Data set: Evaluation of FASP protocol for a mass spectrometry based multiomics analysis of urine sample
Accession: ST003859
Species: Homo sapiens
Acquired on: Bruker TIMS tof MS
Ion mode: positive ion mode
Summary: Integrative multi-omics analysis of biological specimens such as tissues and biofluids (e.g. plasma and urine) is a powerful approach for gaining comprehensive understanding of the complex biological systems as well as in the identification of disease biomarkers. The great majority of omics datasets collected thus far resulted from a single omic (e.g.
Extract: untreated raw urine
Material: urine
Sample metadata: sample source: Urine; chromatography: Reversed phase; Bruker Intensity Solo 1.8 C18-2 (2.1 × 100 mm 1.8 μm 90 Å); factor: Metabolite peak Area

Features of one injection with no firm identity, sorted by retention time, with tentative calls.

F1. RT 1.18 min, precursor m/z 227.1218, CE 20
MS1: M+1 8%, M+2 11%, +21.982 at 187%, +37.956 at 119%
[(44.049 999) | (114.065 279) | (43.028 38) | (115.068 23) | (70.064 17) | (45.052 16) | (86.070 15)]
Best ion formula, uncertain: C8H15N6O2+. Confidence 0.86.
Structure candidates for C4H7N3O [2M+H]+, most likely first: Creatinine, CN1CC(=O)NC1=N (30%); not listed (70%)
Peak formulas, by exact mass: 114.065 C4H8N3O+; 44.049 C2H6N+

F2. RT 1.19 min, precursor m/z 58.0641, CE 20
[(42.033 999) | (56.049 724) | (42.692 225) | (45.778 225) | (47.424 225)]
The ion is C3H8N+. This scan alone may not settle the call.

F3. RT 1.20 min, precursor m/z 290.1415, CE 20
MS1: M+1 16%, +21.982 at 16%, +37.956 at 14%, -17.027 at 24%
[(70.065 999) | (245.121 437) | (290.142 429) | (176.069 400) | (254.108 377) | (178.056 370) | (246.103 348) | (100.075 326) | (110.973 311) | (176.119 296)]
Mass differences fit CH3NO to 245.121. Low-mass fragments fit 70.065 C4H8N+. Often a marker: 70.065 (proline immonium); isomers are possible. No confident formula. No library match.

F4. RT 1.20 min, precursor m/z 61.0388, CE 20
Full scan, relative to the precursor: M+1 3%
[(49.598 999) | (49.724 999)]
Best ion formula, uncertain: CH5N2O+. This scan alone may not settle the call. Some main peaks are unassigned, so the spectrum may be mixed.

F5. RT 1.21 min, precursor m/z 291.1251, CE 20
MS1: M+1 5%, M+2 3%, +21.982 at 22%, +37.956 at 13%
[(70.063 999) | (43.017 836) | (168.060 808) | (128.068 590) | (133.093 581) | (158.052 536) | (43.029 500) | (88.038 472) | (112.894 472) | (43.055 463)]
[M+H]+ of C10H18N4O6; best candidate, uncertain: Argininosuccinic acid, N=C(NCCCC(N)C(=O)O)NC(CC(=O)O)C(=O)O. This scan alone may not settle the call. Confidence 0.50.
Structure candidates for C10H18N4O6 [M+H]+, most likely first: Argininosuccinic acid, N=C(NCCCC(N)C(=O)O)NC(CC(=O)O)C(=O)O (55%); not listed (45%)
Peak formulas, by exact mass: 168.060 C3H10N3O5+; 88.038 C3H6NO2+; 70.063 C4H8N+; 43.055 C3H7+; 43.017 C2H3O+

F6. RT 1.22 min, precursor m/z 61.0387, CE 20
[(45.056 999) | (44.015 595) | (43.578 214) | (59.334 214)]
The ion is CH5N2O+. This scan alone may not settle the call. Some main peaks are unassigned, so the spectrum may be mixed.

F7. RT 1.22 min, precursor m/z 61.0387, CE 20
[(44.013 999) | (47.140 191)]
[M+H]+ of CH4N2O, probably Urea, NC(N)=O. This scan alone may not settle the call. Confidence 0.74.
Structure candidates for CH4N2O [M+H]+, most likely first: Urea, NC(N)=O (74%); not listed (26%)
Peak formulas, by exact mass: 44.013 CH2NO+

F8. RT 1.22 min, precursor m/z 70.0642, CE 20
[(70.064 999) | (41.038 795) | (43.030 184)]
The ion is C4H8N+. This scan alone may not settle the call. Confidence 0.94.
Peak formulas, by exact mass: 70.064 precursor; 41.038 C3H5+
